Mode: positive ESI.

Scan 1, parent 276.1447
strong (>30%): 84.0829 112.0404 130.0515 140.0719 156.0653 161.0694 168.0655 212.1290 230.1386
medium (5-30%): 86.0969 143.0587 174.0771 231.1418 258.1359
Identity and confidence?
Best ion formula, uncertain: C12H22NO6+. Class: Carboxylic acids and derivatives. (p = 0.88). Retention 23 s.
Peak assignments: m/z 258.1359 C12H20NO5+ loss of H2O | m/z 212.1290 C11H18NO3+ loss of CH2O2 + H2O | m/z 174.0771 C7H12NO4+ | m/z 140.0719 C7H10NO2+ | m/z 130.0515 C5H8NO3+ | m/z 112.0404 C5H6NO2+ | m/z 86.0969 C5H12N+
Possible structures for C12H23NO7 [M+H-H2O]+ (probability): 20% CC(C)CC(NC(C=O)C(O)C(O)C(O)CO)C(=O)O | 80% not listed

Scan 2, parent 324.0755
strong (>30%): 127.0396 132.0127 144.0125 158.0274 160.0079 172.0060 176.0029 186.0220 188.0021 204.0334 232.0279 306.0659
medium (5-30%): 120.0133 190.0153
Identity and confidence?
Likely formula C11H17NO8S ([M+H]+, ion C11H18NO8S+). (p = 0.82). Retention 27 s.
Peak assignments: m/z 306.0659 C11H16NO7S+ loss of H2O | m/z 232.0279 C8H10NO5S+ loss of C3H8O3 | m/z 204.0334 C7H10NO4S+ | m/z 188.0021 C6H6NO4S+ | m/z 186.0220 C7H8NO3S+ | m/z 176.0029 C5H6NO4S+ | m/z 160.0079 C5H6NO3S+ | m/z 158.0274 C6H8NO2S+ | m/z 144.0125 C5H6NO2S+ | m/z 132.0127 C4H6NO2S+ | m/z 127.0396 C6H7O3+

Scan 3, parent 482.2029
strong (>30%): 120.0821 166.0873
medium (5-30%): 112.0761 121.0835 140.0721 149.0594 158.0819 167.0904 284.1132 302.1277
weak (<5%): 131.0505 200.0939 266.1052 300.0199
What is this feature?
Low-mass fragments fit 140.0721 C7H10NO2+, 120.0821 C8H10N+. Possible markers: 120.0821 (phenylalanine immonium). Retention 34 s.

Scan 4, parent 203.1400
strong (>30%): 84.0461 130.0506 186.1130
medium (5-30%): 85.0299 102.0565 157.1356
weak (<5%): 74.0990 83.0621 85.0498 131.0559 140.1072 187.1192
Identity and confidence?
The ion is C9H19N2O3+. Class: Carboxylic acids and derivatives. (p = 1.00). Retention 36 s.
Peak assignments: m/z 186.1130 C9H16NO3+ loss of NH3 | m/z 157.1356 C8H17N2O+ loss of CH2O2 | m/z 130.0506 C5H8NO3+ loss of C4H11N | m/z 102.0565 C4H8NO2+ | m/z 85.0299 C4H5O2+

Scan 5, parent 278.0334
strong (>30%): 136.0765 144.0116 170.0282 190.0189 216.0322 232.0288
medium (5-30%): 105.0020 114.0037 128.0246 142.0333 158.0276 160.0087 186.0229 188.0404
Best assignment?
Best ion formula, uncertain: C9H12NO7S+. Class: Carboxylic acids and derivatives. (p = 0.86). Retention 39 s.
Peak assignments: m/z 232.0288 C8H10NO5S+ loss of CH2O2 | m/z 190.0189 C6H8NO4S+ loss of C3H4O3 | m/z 186.0229 C7H8NO3S+ loss of C2H4O4 | m/z 170.0282 C7H8NO2S+ | m/z 158.0276 C6H8NO2S+ | m/z 144.0116 C5H6NO2S+ | m/z 142.0333 C6H8NOS+ | m/z 136.0765 C8H10NO+ | m/z 105.0020 C3H5O2S+

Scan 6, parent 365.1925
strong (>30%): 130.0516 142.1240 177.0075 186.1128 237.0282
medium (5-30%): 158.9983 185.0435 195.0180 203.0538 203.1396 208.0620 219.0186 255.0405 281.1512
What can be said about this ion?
Mass differences fit C6H10O5 to 203.1396. Low-mass fragments fit 142.1240 C8H16NO+, 130.0516 C5H8NO3+. Retention 39 s.

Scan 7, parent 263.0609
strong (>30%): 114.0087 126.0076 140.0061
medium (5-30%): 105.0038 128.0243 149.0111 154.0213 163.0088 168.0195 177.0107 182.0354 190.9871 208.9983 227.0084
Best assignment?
Unknown. Retention 40 s.

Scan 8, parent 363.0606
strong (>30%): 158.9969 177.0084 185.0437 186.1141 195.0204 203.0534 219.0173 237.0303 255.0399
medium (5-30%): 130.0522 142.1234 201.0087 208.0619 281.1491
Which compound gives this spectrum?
Tentative formulas, best first: C13H16ClN2O8+, score 0.12. Mass differences fit C6H10O5 to 201.0087. Retention 40 s.

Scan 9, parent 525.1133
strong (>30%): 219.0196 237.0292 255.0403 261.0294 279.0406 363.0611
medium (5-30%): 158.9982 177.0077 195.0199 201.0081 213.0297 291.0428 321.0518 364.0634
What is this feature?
Mass differences fit C6H10O5 to 363.0611, C12H20O10 to 201.0081. Retention 41 s.

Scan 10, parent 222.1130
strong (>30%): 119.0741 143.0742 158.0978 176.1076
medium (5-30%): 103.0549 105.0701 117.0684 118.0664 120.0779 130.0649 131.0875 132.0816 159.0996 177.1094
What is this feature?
[M+H]+ of C12H15NO3; best candidate, uncertain: 2-(2-oxopropylamino)-3-phenylpropanoic acid, CC(=O)CNC(Cc1ccccc1)C(=O)O. Class: Carboxylic acids and derivatives. (p = 0.63). Retention 43 s.
Peak assignments: m/z 176.1076 C11H14NO+ loss of CH2O2 | m/z 158.0978 C11H12N+ loss of CH2O2 + H2O | m/z 143.0742 C10H9N+• | m/z 132.0816 C9H10N+ loss of C3H6O3 | m/z 119.0741 C8H9N+• | m/z 118.0664 C8H8N+ | m/z 105.0701 C8H9+ | m/z 103.0549 C8H7+
Possible structures for C12H15NO3 [M+H]+ (probability): 63% 2-(2-oxopropylamino)-3-phenylpropanoic acid, CC(=O)CNC(Cc1ccccc1)C(=O)O | 37% not listed

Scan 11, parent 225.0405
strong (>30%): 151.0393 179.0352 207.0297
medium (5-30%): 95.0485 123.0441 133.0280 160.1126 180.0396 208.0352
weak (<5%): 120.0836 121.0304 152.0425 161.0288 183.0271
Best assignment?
Best ion formula, uncertain: C10H9O6+. This spectrum alone may not be enough to confirm it. (p = 0.71). Retention 48 s.
Peak assignments: m/z 207.0297 C10H7O5+ loss of H2O | m/z 179.0352 C9H7O4+ loss of CH2O2 | m/z 151.0393 C8H7O3+ loss of C2H2O3 | m/z 123.0441 C7H7O2+

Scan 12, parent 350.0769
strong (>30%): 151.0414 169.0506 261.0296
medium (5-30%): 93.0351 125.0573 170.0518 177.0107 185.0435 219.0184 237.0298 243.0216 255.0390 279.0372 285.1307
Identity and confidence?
Low-mass fragments fit 93.0351 C6H5O+. Retention 61 s.

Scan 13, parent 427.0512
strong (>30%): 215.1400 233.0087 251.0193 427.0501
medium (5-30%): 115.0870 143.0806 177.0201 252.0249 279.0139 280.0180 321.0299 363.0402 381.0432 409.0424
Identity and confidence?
Mass differences fit H2O to 409.0424, C6H8O6 to 251.0193. Low-mass fragments fit 115.0870 C5H11N2O+. Retention 71 s.

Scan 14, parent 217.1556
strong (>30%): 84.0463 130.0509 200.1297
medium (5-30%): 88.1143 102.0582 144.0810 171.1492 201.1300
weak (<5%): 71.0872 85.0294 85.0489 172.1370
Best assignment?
Best ion formula, uncertain: C10H21N2O3+. This spectrum alone may not be enough to confirm it. Much of the strong signal is not assigned to this ion. Retention 97 s.

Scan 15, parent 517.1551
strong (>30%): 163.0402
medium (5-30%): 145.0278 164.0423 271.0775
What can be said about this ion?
Tentatively O=C(C=Cc1ccc(OC2OC(CO)C(O)C(O)C2O)c(O)c1)OC1CC(O)(C(=O)O)CC(O)C1O or a related isomer (C22H28O14, [M+H]+). (p = 0.51). Retention 113 s.
Peak assignments: m/z 271.0775 C19H11O2+ | m/z 163.0402 C9H7O3+
Possible structures for C22H28O14 [M+H]+ (probability): 18% O=C(C=Cc1ccc(OC2OC(CO)C(O)C(O)C2O)c(O)c1)OC1CC(O)(C(=O)O)CC(O)C1O | 6% 4-O-(4-O-glucopyranosylcaffeoyl)quinic acid, O=C(C=Cc1ccc(OC2OC(CO)C(O)C(O)C2O)c(O)c1)OC1C(O)CC(O)(C(=O)O)CC1O | 76% not listed

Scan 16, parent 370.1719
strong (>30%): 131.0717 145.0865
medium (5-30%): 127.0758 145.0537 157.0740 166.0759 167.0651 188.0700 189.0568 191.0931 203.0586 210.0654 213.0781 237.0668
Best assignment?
Best ion formula, uncertain: C14H28NO10+. (p = 0.64). Retention 116 s.
Peak assignments: m/z 191.0931 C8H15O5+ | m/z 189.0568 C11H9O3+ | m/z 145.0865 C7H13O3+ | m/z 131.0717 C6H11O3+ | m/z 127.0758 C7H11O2+

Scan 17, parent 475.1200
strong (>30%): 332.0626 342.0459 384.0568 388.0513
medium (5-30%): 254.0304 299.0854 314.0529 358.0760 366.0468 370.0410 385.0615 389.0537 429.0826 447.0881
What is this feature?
Mass differences fit C2H4 to 447.0881, C3H9NO2 to 384.0568. Retention 116 s.

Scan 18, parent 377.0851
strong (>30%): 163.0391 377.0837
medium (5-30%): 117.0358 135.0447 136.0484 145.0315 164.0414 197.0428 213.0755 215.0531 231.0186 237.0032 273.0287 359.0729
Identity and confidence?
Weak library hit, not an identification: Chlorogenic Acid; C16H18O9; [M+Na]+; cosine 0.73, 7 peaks. Retention 127 s.

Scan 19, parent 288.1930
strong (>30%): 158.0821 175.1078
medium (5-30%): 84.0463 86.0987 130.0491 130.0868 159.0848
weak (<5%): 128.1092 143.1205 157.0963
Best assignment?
Tentative formulas, best first: C13H26N3O4+, score 0.21. Retention 161 s.

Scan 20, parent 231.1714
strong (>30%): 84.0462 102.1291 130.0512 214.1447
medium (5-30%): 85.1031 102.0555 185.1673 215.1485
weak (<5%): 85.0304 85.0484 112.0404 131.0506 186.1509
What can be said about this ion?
[M+H]+ of C11H22N2O3; best candidate, uncertain: 2-amino-5-(hexylamino)-5-oxopentanoic acid, CCCCCCNC(=O)CCC(N)C(=O)O. (p = 0.55). Retention 205 s.
Peak assignments: m/z 214.1447 C11H20NO3+ loss of NH3 | m/z 185.1673 C10H21N2O+ loss of CH2O2 | m/z 130.0512 C5H8NO3+ | m/z 102.1291 C6H16N+ | m/z 102.0555 C4H8NO2+
Possible structures for C11H22N2O3 [M+H]+ (probability): 55% 2-amino-5-(hexylamino)-5-oxopentanoic acid, CCCCCCNC(=O)CCC(N)C(=O)O | 45% not listed

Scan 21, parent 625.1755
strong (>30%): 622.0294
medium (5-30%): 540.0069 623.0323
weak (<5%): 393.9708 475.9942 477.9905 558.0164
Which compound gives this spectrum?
The ion is C28H33O16+. Much of the strong signal is not assigned to this ion. Retention 214 s.

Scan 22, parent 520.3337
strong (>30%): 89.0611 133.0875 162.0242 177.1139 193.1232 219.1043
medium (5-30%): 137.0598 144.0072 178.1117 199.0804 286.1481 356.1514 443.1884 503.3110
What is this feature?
Likely undecaethylene glycol, OCCOCCOCCOCCOCCOCCOCCOCCOCCOCCOCCO (C22H46O12, [M+NH4]+). (p = 0.78). Retention 224 s.
Peak assignments: m/z 503.3110 C22H47O12+ loss of NH3 | m/z 219.1043 C13H15O3+ | m/z 193.1232 C12H17O2+ | m/z 177.1139 C8H17O4+ (*CCOCCOCCOCCO) | m/z 137.0598 C8H9O2+ | m/z 133.0875 C6H13O3+ (*CCOCCOCCO) | m/z 89.0611 C4H9O2+ (*CCOCCO)
Possible structures for C22H46O12 [M+NH4]+ (probability): 78% undecaethylene glycol, OCCOCCOCCOCCOCCOCCOCCOCCOCCOCCOCCO | 22% not listed

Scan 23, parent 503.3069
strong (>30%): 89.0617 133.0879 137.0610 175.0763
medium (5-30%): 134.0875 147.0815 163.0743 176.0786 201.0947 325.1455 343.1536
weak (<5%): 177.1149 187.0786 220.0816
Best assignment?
Best ion formula, uncertain: C22H47O12+. This ion alone may not settle the call. (p = 0.66). Retention 224 s.
Peak assignments: m/z 175.0763 C11H11O2+ | m/z 147.0815 C10H11O+ | m/z 137.0610 C8H9O2+ | m/z 133.0879 C6H13O3+

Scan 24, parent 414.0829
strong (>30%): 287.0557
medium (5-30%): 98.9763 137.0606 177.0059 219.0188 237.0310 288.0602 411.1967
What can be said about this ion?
Tentative formulas, best first: C18H16ClF3N3O3+, score 0.21. Retention 228 s.

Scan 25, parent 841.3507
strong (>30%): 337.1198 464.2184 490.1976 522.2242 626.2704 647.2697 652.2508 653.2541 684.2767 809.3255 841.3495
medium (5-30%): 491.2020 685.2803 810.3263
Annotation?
Tentatively COC(=O)C1C(=O)c2c([nH]c(Cc3[nH]c(C=O)c(C)c3CCOC3OC(CO)C(O)C(O)C3O)c2C)C1c1[nH]c(CC2NC(=O)C(C(O)CO)=C2C)c(C)c1CCC(=O)O or a related isomer (C41H52N4O15, [M+H]+). Class: Tetrapyrroles and derivatives. (p = 0.69). Retention 243 s.
Peak assignments: m/z 841.3495 C41H53N4O15+ precursor | m/z 809.3255 C40H49N4O14+ loss of CH4O | m/z 337.1198 C19H17N2O4+
Possible structures for C41H52N4O15 [M+H]+ (probability): 69% COC(=O)C1C(=O)c2c([nH]c(Cc3[nH]c(C=O)c(C)c3CCOC3OC(CO)C(O)C(O)C3O)c2C)C1c1[nH]c(CC2NC(=O)C(C(O)CO)=C2C)c(C)c1CCC(=O)O | 31% not listed

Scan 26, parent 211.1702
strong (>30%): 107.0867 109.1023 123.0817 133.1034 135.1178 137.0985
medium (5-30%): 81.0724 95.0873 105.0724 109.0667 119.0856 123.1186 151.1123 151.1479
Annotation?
Low-mass fragments fit 135.1178 C10H15+, 123.1186 C9H15+, 123.0817 C8H11O+, 109.1023 C8H13+, 107.0867 C8H11+. Retention 245 s.

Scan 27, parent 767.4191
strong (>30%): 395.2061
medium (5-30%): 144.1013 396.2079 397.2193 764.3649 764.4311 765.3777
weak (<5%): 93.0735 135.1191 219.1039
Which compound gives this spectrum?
Likely formula C19H32O7 ([2M+Na]+, ion C38H64NaO14+). This ion alone may not settle the call. (p = 0.78). Retention 247 s.
Peak assignments: m/z 397.2193 C28H29O2+ | m/z 395.2061 C19H32NaO7+

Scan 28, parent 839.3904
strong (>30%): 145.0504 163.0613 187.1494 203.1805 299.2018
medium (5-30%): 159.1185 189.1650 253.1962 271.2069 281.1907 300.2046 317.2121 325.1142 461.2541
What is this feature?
Likely formula C38H62O20 ([M+H]+, ion C38H63O20+). (p = 0.84). Retention 250 s.
Peak assignments: m/z 461.2541 C26H37O7+ | m/z 325.1142 C12H21O10+ | m/z 317.2121 C20H29O3+ | m/z 299.2018 C20H27O2+ | m/z 281.1907 C20H25O+ | m/z 271.2069 C19H27O+ | m/z 253.1962 C19H25+ | m/z 203.1805 C15H23+ | m/z 189.1650 C14H21+ | m/z 187.1494 C14H19+ | m/z 163.0613 C6H11O5+ | m/z 159.1185 C12H15+ | m/z 145.0504 C6H9O4+

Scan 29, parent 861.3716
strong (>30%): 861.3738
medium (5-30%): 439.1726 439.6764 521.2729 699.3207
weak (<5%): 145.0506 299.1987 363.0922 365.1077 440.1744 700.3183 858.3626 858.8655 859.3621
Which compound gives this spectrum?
Best ion formula, uncertain: C38H62NaO20+. This ion alone may not settle the call. (p = 0.76). Retention 252 s.
Peak assignments: m/z 861.3738 C38H62NaO20+ precursor | m/z 699.3207 C32H52NaO15+ | m/z 521.2729 C26H42NaO9+ | m/z 365.1077 C12H22NaO11+ | m/z 299.1987 C18H28NaO2+ | m/z 145.0506 C6H9O4+

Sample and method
Source given for the study: food metagenome
Instrument: maXis
Run details: food type: Pepper_sweet_red_raw; extract: ethanol; method: C18 RP-UHPLC, positive mode, Bruker maXis Impact; setting: food; material: bell pepper, orange
Data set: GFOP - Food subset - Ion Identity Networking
